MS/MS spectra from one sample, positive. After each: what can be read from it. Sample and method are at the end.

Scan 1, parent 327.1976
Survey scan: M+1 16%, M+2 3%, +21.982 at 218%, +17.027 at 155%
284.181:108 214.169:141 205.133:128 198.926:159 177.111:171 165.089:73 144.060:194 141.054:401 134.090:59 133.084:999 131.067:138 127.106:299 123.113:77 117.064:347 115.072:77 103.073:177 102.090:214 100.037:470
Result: Tentatively heptaethylene glycol, OCCOCCOCCOCCOCCOCCOCCO (C14H30O8, [M+H]+). Retention 5.6 min. Collision energy 24.

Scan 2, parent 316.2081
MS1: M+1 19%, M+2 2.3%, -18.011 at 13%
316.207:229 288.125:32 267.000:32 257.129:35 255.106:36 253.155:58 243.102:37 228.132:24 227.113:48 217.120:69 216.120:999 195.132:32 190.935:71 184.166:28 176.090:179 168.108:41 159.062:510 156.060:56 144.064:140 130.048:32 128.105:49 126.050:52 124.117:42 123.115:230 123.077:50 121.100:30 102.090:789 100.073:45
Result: Best ion formula, uncertain: C16H30NO5+. This scan alone may not settle the call. Some main peaks are unassigned, so the spectrum may be mixed. Retention 5.6 min. Collision energy 23.

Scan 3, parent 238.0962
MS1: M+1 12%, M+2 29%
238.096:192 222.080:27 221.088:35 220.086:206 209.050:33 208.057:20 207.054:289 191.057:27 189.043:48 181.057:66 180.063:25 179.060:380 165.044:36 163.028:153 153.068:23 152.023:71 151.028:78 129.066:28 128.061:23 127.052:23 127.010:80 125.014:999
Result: Mass differences fit H2O to 220.086, CH5N to 207.054. Likely Ketamine, CNC1(c2ccccc2Cl)CCCCC1=O (C13H16ClNO, [M+H]+). Class: Benzene and substituted derivatives. This scan alone may not settle the call. Retention 5.6 min. Collision energy 17.
Ranked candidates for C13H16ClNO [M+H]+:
- Ketamine, CNC1(c2ccccc2Cl)CCCCC1=O (79%)
- 1-(2-chlorophenyl)-2-methyliminocyclohexan-1-ol, CN=C1CCCCC1(O)c1ccccc1Cl (4%)
- other (17%)

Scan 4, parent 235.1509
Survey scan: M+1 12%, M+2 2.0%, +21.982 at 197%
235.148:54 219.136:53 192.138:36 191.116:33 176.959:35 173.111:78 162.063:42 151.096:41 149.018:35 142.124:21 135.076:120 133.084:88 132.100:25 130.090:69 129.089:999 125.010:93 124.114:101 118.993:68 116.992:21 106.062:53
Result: Candidate ion formulas, none certain: C11H23O5+ (score 0.16, explains 33%). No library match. Retention 5.6 min. Collision energy 16.

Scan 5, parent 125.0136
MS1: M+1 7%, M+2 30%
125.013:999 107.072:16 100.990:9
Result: Best ion formula, uncertain: C7H6Cl+. May be an in-source fragment. Retention 5.6 min. Collision energy 8.

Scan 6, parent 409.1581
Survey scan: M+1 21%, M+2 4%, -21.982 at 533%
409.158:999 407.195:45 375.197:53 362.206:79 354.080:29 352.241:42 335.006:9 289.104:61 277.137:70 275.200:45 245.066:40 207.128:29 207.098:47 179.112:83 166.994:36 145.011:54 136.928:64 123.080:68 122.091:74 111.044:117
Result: Composition C22H26NaO6+; not identified further. This ion alone may not settle the call. Retention 5.7 min. Collision energy 30.

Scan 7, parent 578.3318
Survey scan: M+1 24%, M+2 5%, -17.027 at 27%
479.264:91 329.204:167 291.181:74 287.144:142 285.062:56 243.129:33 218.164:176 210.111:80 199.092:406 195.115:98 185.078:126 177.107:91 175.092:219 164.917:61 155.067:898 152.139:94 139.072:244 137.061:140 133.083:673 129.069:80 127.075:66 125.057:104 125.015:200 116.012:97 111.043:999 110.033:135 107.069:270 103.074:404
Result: Fragments with one fitting formula: 129.069 C10H9+, 127.075 C7H11O2+, 110.033 C4H4N3O+, 107.069 C4H11O3+. Formula: undetermined. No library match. Retention 5.7 min. Collision energy 43.8.

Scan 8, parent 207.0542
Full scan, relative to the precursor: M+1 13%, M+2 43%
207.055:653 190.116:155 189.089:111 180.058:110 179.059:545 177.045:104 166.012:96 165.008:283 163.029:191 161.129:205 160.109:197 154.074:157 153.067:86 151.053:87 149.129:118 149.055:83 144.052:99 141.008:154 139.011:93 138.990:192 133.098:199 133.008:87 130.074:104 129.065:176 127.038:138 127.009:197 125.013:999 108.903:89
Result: Mass differences fit CO to 179.059, CH2O to 177.045, C3H6 to 165.008. Composition C12H12ClO+; not identified further. This scan alone may not settle the call. Retention 5.7 min. Collision energy 14.1.

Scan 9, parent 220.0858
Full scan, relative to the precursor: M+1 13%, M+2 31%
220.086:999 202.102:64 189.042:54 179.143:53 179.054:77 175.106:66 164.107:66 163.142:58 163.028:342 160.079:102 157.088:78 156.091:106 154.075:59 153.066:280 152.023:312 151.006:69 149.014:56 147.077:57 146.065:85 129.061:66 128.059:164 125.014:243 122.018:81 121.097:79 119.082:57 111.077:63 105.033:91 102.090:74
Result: Mass differences fit C5H8 to 152.023. Composition C13H15ClN+; not identified further. This scan alone may not settle the call. Retention 5.7 min. Collision energy 15.

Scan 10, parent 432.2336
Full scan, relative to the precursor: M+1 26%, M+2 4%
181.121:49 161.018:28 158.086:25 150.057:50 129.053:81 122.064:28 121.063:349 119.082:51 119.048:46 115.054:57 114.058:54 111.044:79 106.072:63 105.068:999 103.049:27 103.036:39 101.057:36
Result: Fragments with one fitting formula: 115.054 C9H7+, 111.044 C6H7O2+, 105.068 C8H9+. Formula: undetermined. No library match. Retention 5.7 min. Collision energy 32.

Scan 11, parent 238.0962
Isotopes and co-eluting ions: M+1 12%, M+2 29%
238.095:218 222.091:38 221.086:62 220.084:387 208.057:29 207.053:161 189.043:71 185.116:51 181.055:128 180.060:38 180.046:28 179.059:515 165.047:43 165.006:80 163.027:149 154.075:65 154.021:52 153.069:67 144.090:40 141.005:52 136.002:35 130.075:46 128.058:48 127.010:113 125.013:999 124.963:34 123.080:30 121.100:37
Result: Mass differences fit CH5N to 207.053. Best ion formula, uncertain: C13H17ClNO+. This scan alone may not settle the call. Some main peaks are unassigned, so the spectrum may be mixed. Retention 5.8 min. Collision energy 17.

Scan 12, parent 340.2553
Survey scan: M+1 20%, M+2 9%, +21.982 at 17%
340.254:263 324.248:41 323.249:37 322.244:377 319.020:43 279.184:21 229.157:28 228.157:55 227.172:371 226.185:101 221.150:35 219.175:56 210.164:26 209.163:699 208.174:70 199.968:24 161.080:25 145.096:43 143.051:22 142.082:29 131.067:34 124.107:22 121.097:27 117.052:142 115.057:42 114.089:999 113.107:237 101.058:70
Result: Mass differences fit H2O to 322.244. Best ion formula, uncertain: C18H34N3O3+. This scan alone may not settle the call. Retention 5.8 min. Collision energy 25.

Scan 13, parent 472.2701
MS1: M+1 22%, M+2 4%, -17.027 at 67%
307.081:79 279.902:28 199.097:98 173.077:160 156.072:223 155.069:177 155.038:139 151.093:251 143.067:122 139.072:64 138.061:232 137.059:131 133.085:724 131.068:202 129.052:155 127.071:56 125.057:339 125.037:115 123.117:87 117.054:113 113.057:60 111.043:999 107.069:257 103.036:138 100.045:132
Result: Fragments with one fitting formula: 155.069 C8H11O3+, 117.054 C5H9O3+, 107.069 C4H11O3+. Formula: undetermined. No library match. Retention 5.8 min. Collision energy 35.

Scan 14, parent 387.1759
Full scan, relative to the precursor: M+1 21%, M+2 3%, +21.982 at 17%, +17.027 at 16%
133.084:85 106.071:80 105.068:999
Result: Tentatively Cc1ccc(C2OC3COC(c4ccc(C)cc4)OC3C(C(O)CO)O2)cc1 (C22H26O6, [M+H]+). Retention 5.9 min. Collision energy 29.
Ranked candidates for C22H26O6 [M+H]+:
- Cc1ccc(C2OC3COC(c4ccc(C)cc4)OC3C(C(O)CO)O2)cc1 (59%)
- other (41%)

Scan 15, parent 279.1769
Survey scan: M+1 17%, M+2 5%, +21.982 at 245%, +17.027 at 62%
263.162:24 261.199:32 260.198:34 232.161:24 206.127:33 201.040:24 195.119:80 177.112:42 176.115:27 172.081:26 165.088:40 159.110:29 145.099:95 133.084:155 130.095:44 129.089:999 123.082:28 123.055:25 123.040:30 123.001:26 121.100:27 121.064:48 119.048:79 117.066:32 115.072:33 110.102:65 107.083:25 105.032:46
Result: Fragments with one fitting formula: 145.099 C11H13+. Candidate ion formulas, none certain: C13H27O6+ (score 0.17, explains 50%). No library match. Retention 5.9 min. Collision energy 20.

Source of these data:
Source: Homo sapiens
MS platform: Agilent 6550 QTOF
Material: follicular fluid
Method: RPLC positive mode
This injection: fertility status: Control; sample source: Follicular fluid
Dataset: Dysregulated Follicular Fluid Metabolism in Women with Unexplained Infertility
